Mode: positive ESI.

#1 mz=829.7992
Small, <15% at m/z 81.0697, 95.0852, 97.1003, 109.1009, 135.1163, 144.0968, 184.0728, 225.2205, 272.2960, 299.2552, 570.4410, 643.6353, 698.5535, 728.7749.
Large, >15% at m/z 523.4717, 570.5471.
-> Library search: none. Formula: undetermined. Small ions: 109.1009 C8H13+, 95.0852 C7H11+. Retention 2581 s.

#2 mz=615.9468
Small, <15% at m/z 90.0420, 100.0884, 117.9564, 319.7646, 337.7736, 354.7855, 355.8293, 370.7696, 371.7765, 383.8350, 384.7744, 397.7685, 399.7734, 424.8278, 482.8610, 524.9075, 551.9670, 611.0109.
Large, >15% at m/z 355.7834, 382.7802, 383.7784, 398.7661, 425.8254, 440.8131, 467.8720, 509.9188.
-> Reads as inorganic or metal-containing ion. (p = 0.80). Retention 2582 s.

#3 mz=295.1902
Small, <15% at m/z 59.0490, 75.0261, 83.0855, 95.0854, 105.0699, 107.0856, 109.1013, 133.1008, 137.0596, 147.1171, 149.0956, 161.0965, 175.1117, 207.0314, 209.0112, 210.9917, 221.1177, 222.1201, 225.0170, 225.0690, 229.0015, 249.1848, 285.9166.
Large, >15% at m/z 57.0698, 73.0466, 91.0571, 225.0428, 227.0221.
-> Reads as siloxane background ion. (p = 0.95). Retention 2586 s.

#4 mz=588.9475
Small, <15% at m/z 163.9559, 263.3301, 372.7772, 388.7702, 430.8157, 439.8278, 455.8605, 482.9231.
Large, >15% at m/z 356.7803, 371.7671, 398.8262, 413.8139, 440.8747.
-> Reads as inorganic or metal-containing ion. (p = 0.80). Retention 2586 s.

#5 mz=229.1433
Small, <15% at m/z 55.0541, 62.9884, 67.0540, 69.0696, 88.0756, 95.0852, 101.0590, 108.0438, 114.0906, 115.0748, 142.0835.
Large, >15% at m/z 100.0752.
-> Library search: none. Formula: undetermined. Small ions: 69.0696 C5H9+. Retention 2586 s.

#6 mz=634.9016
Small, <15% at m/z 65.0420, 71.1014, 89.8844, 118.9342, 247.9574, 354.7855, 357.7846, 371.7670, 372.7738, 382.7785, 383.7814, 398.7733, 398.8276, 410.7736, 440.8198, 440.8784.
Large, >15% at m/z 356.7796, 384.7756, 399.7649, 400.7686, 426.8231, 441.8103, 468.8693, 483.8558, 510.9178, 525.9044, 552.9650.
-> Reads as inorganic or metal-containing ion. (p = 0.80). Retention 2587 s.

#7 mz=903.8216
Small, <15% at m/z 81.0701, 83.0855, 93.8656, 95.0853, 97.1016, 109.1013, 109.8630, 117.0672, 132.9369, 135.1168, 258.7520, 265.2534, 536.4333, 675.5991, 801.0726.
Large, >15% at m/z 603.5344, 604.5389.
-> Best ion formula, uncertain: C57H108NO6+. Retention 2589 s.

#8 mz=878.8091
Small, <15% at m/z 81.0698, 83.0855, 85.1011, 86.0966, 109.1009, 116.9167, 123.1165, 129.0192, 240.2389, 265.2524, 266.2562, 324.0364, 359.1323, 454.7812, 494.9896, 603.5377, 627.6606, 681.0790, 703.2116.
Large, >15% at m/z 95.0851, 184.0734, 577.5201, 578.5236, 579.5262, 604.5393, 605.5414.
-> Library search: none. Formula: undetermined. Small ions: 123.1165 C9H15+, 109.1009 C8H13+, 95.0851 C7H11+, 86.0966 C5H12N+, 83.0855 C6H11+, 81.0698 C6H9+. Retention 2593 s.

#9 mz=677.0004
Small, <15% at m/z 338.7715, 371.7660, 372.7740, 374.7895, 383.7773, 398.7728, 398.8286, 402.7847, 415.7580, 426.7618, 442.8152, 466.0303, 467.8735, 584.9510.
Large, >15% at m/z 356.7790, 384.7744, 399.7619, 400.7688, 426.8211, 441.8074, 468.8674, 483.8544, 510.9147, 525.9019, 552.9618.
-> Reads as inorganic or metal-containing ion. (p = 0.80). Retention 2593 s.

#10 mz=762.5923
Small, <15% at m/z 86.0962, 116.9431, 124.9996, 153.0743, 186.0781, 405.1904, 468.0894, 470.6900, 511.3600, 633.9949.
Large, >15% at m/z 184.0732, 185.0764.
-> Probably PC 34:1, C42H82NO8P, as [M+H]+. What was isolated is the M+2 isotope of that ion. (p = 0.75). Retention 2594 s.

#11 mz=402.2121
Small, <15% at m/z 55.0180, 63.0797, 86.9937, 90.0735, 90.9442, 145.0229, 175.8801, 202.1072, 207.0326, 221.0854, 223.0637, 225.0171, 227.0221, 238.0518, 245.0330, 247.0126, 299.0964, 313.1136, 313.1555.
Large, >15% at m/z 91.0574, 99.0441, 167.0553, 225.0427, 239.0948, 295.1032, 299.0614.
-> Reads as siloxane background ion. (p = 0.95). Retention 2594 s.

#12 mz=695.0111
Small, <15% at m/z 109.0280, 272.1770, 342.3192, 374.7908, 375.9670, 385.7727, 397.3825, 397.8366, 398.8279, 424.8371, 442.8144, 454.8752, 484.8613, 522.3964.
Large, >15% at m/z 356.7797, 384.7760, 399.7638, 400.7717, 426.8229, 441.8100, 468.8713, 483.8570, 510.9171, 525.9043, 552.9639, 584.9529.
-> Reads as inorganic or metal-containing ion. (p = 0.80). Retention 2597 s.

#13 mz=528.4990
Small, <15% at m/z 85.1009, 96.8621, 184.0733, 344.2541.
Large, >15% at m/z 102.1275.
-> Best ion formula, uncertain: C32H66NO4+. (p = 0.53). Retention 2598 s.
Peak assignments: m/z 85.1009 C6H13+; m/z 102.1275 C6H16N+

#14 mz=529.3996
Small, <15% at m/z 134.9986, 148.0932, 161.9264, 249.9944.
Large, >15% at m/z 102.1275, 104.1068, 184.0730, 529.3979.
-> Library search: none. Formula: undetermined. Small ions: 104.1068 C5H14NO+, 102.1275 C6H16N+. Retention 2598 s.

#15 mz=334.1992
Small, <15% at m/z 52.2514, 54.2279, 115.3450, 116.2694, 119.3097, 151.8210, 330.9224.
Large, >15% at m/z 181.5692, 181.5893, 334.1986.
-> Best ion formula, uncertain: C17H29NNaO4+. This ion alone may not settle the call. Retention 2604 s.

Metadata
Source: Homo sapiens
Instrument: Orbitrap Eclipse
This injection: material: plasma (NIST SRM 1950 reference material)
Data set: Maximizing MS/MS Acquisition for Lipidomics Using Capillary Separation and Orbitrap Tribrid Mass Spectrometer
